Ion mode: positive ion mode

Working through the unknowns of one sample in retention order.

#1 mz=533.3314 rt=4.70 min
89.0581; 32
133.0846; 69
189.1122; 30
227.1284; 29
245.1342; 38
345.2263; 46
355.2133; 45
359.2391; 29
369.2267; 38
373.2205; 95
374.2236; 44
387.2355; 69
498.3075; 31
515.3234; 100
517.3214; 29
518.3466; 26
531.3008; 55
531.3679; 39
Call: Best ion formula, uncertain: C27H49O10+. The call may need more than this one scan.

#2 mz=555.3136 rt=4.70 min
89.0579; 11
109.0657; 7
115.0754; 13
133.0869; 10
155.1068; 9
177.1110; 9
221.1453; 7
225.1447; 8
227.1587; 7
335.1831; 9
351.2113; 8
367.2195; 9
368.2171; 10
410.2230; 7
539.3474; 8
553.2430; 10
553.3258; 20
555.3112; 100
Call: Best ion formula, uncertain: C27H48NaO10+. Another ion of the same compound would help confirm this.

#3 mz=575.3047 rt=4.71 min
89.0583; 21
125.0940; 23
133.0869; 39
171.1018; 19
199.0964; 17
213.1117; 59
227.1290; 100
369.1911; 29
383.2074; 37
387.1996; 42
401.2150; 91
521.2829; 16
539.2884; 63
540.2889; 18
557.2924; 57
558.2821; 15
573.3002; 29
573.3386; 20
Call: Best ion formula, uncertain: C28H47O12+.

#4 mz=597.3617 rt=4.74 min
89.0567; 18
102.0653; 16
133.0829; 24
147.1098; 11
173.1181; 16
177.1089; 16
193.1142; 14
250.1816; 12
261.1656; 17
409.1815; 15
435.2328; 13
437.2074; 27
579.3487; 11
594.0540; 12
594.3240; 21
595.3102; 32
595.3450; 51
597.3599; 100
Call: Precursor loses H2O to 579.3487. Fragments with one fitting formula: 102.0653 C3H8N3O+.

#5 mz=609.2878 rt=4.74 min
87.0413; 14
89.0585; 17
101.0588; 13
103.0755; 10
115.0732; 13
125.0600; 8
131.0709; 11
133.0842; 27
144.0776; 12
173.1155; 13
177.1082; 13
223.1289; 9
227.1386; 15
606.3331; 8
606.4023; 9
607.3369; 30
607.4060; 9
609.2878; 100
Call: Fragments with one fitting formula: 125.0600 C7H9O2+, 103.0755 C5H11O2+.

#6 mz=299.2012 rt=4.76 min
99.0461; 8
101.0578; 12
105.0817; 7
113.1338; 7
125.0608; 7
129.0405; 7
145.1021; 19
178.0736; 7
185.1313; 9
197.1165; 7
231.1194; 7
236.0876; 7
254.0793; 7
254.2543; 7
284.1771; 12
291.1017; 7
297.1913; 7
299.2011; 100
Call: Best ion formula, uncertain: C20H27O2+. A better scan would help confirm this.

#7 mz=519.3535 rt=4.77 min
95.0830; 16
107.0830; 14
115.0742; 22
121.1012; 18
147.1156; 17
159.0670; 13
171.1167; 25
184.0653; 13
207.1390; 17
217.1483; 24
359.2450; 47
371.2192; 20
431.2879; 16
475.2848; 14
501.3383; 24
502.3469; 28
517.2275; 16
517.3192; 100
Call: Best ion formula, uncertain: C27H51O9+. A better scan would help confirm this.

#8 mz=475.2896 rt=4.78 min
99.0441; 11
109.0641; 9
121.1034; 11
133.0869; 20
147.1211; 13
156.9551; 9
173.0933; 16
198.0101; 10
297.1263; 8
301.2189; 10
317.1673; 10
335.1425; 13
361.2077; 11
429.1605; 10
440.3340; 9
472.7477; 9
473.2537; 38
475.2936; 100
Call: Fragments with one fitting formula: 99.0441 C5H7O2+.

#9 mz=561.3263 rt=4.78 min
133.0840; 17
153.0961; 17
171.1025; 22
213.1121; 29 C11H17O4+
227.1271; 44 C12H19O4+
231.1246; 28
355.2115; 43 C19H31O6+
369.2207; 24
373.2205; 53 C19H33O7+ loss of C9H16O4
387.2356; 32 C20H35O7+ loss of C8H14O4
401.2204; 46
415.2267; 18
525.3046; 29 C28H45O9+ loss of 2 H2O
526.3088; 15
543.3176; 100 C28H47O10+ loss of H2O
544.3185; 35
558.3185; 17
559.3268; 33
Call: Best ion formula, uncertain: C28H49O11+.

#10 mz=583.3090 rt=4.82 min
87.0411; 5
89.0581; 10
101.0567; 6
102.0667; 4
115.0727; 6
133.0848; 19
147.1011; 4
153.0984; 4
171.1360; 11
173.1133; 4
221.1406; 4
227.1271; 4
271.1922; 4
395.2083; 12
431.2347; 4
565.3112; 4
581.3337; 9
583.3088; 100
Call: Composition C28H48NaO11+; not identified further. Another ion of the same compound would help confirm this.

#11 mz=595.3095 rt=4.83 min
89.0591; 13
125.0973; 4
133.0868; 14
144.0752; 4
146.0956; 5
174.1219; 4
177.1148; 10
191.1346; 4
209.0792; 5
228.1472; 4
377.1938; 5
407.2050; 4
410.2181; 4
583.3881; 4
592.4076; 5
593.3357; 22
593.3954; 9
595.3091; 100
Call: Best ion formula, uncertain: C29H48NaO11+. Another ion of the same compound would help confirm this.

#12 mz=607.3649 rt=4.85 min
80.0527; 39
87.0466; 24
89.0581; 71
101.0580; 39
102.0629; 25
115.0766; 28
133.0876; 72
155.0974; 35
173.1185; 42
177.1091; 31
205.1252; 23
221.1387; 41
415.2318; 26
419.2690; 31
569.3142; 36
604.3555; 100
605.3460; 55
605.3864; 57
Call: Best ion formula, uncertain: C28H56NaO12+. Another ion of the same compound would help confirm this. Much of the strong signal is not assigned to this ion.

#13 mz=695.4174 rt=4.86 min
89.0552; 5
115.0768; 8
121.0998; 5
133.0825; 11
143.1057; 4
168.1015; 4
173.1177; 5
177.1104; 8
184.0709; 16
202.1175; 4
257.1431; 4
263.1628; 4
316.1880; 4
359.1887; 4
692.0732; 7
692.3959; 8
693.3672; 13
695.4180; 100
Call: Fragments with one fitting formula: 173.1177 C9H17O3+.

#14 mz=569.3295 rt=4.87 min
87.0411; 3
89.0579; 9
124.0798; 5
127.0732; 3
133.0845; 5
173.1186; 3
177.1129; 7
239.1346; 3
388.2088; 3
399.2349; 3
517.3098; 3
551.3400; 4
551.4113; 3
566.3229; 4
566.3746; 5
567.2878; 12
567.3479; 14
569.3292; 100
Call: Best ion formula, uncertain: C30H49O10+. A better scan would help confirm this.

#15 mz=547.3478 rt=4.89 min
89.0566; 11
107.0828; 12
125.0966; 22 C8H13O+
143.1039; 13
171.0983; 17
189.1140; 18
217.1441; 26 C11H21O4+
245.1384; 33 C12H21O5+
359.2457; 50
360.2477; 12
369.2269; 46 C20H33O6+ loss of C8H18O4
370.2256; 11
387.2379; 100 C20H35O7+ loss of C8H16O3
388.2428; 20
511.3204; 16
529.3375; 82 C28H49O9+ loss of H2O
530.3448; 27 C28H50O9+•
545.3478; 27
Call: Best ion formula, uncertain: C28H51O10+.

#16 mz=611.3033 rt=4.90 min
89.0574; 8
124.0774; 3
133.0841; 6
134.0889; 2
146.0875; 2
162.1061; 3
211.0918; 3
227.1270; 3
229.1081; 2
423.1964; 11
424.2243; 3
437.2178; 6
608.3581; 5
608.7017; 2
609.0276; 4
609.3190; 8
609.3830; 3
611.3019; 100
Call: Composition C29H48NaO12+; not identified further. A better scan would help confirm this.

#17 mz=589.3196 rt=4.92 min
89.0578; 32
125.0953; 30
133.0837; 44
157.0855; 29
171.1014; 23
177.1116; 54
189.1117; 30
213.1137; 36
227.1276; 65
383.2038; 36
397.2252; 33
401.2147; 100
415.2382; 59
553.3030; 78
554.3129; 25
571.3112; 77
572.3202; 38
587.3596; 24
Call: Composition C29H49O12+; not identified further. A better scan would help confirm this.

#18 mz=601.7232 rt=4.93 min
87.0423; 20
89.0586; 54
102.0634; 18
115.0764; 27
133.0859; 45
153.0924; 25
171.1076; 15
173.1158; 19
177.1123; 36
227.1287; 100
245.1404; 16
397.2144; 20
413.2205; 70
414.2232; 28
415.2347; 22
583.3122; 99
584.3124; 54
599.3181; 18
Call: Fragments with one fitting formula: 133.0859 C6H13O3+.

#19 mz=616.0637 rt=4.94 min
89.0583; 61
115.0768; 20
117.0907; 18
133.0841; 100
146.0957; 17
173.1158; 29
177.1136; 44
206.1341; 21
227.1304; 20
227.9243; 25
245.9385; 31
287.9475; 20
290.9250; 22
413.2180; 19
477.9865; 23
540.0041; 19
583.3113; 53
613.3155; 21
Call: Fragments with one fitting formula: 146.0957 C10H12N+, 117.0907 C6H13O2+.

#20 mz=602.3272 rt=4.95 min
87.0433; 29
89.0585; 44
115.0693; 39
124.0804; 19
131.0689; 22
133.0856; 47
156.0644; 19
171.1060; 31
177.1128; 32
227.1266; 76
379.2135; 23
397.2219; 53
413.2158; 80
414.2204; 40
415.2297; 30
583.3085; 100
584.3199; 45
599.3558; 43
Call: Best ion formula, uncertain: C30H49O12+. The selected precursor is its M+1 isotope peak.

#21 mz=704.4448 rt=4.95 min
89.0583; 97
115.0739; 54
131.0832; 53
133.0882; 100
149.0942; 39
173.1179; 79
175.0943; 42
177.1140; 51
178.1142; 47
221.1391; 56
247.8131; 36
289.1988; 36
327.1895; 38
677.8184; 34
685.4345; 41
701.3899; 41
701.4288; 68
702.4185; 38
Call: Best ion formula, uncertain: C32H66NO15+. The call may need more than this one scan.

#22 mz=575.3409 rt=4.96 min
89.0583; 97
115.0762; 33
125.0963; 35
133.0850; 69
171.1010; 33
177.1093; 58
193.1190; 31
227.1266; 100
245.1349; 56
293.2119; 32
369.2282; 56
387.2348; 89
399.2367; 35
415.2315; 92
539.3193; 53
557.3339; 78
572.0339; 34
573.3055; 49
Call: Composition C29H51O11+; not identified further. A better scan would help confirm this.

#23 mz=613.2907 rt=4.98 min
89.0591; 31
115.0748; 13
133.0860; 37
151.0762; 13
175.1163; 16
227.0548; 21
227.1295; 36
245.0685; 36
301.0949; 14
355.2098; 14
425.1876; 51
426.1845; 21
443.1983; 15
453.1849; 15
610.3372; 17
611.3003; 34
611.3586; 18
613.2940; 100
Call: Fragments with one fitting formula: 133.0860 C6H13O3+, 89.0591 C4H9O2+.

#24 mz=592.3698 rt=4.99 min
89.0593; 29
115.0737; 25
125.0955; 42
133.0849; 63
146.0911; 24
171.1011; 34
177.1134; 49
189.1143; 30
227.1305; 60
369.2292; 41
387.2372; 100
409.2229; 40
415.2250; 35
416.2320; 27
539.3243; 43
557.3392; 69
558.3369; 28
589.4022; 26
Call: Composition C29H54NO11+; not identified further. A better scan would help confirm this.

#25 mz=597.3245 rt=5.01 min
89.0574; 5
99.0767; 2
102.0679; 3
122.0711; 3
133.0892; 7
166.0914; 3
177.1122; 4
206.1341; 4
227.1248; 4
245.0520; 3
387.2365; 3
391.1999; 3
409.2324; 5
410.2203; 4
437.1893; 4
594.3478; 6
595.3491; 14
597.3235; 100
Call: Composition C29H50NaO11+; not identified further. A better scan would help confirm this.
